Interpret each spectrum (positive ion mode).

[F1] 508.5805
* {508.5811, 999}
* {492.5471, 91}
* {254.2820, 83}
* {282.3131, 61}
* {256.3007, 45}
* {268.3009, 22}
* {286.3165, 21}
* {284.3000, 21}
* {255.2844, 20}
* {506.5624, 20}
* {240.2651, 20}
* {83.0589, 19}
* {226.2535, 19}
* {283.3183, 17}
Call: Tentative composition C35H74N+. tR 621 s.

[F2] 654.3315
* {581.2428, 999} C29H43O8P2+ (loss of C4H11N)
* {637.3051, 804} C33H51O8P2+ (loss of NH3)
* {638.3101, 495} C33H52O8P2+•
* {582.2448, 297}
* {525.1831, 268}
* {583.2602, 165}
* {526.1846, 138} C25H36O8P2+•
* {337.0338, 137}
* {259.1655, 136}
* {258.2800, 120} C16H36NO+
* {295.1113, 115} C22H15O+
* {639.3171, 111}
* {333.2017, 104}
* {393.0894, 101} C18H21NO5P2+•
Call: Tentative composition C33H54NO8P2+. This spectrum alone may not be enough to confirm it. Confidence 0.55. tR 519 s.
Possible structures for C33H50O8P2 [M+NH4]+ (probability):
- CC(C)(C)c1ccc(OP2(=O)OCC3(CO2)COP(=O)(Oc2ccc(C(C)(C)C)cc2C(C)(C)C)OC3)c(C(C)(C)C)c1 (0.25)
- none of these (0.75)

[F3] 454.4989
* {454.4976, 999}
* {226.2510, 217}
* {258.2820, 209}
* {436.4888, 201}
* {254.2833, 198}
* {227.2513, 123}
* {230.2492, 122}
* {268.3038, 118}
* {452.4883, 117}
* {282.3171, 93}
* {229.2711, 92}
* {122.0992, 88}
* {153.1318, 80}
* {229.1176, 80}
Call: Tentative composition C30H64NO+. tR 755 s.

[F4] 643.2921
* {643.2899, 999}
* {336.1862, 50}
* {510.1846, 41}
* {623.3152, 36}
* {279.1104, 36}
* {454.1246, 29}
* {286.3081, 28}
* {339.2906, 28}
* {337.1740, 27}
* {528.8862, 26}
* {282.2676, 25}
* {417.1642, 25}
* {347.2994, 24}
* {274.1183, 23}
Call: The ion is C33H50NaO7P2+. This ion alone may not settle the call. tR 586 s.

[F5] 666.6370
* {264.2678, 999} C18H34N+
* {252.2681, 346} C17H34N+
* {265.2715, 290}
* {282.2770, 234} C18H36NO+
* {630.6145, 193} C42H80NO2+ (loss of 2 H2O)
* {283.2791, 164}
* {124.0858, 106}
* {648.6174, 104}
* {253.2690, 103}
* {649.6278, 101}
* {292.2968, 76}
* {384.3875, 76}
* {368.3841, 76}
* {282.3257, 69}
Call: Likely formula C42H83NO4 ([M+H]+, ion C42H84NO4+). Class: Sphingolipids. Confidence 0.95. tR 620 s.

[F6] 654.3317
* {581.2410, 999} C29H43O8P2+ (loss of C4H11N)
* {321.2404, 542} C20H33O3+
* {349.2727, 450} C22H37O3+
* {637.3024, 418} C33H51O8P2+ (loss of NH3)
* {638.3083, 402} C33H52O8P2+•
* {373.2078, 310}
* {377.3011, 294}
* {651.4255, 287}
* {267.1237, 274} C14H19O5+
* {582.2533, 249} C29H44O8P2+•
* {264.2651, 243}
* {250.2735, 233}
* {495.1825, 227}
* {525.1859, 223}
Call: Tentative composition C33H54NO8P2+. This spectrum alone may not be enough to confirm it. Confidence 0.53. tR 507 s.

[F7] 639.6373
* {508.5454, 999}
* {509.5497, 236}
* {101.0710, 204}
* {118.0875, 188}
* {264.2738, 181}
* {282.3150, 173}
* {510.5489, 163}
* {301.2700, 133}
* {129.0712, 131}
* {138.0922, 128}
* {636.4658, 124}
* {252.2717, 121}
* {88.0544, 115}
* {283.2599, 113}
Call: Tentative composition C40H83N2O3+. This ion alone may not settle the call. tR 772 s.

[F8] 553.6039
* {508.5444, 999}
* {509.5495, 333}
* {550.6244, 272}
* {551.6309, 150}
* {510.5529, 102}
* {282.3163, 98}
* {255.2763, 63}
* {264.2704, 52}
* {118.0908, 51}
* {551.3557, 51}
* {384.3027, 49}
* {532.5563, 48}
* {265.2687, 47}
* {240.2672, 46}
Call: Losses from the precursor: C2H7N to 508.5444. Formula candidates: C36H77N2O+ 0.11. tR 777 s.

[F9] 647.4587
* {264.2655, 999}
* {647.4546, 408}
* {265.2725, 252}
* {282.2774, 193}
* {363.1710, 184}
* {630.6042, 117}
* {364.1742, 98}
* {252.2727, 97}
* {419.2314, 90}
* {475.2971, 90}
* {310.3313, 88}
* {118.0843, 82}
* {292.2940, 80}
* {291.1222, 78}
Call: Tentative composition C42H64O3P+. This spectrum alone may not be enough to confirm it. Some main peaks are unassigned, so the spectrum may be mixed. tR 647 s.

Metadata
Study organism: Pseudomonas aeruginosa group
Acquired on: maXis
Study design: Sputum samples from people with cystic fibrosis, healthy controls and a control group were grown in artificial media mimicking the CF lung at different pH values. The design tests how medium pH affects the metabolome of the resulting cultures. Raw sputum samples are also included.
Material: sputum culture in artificial CF medium
Setting: pH 5
Title: WinCF pH Experiments
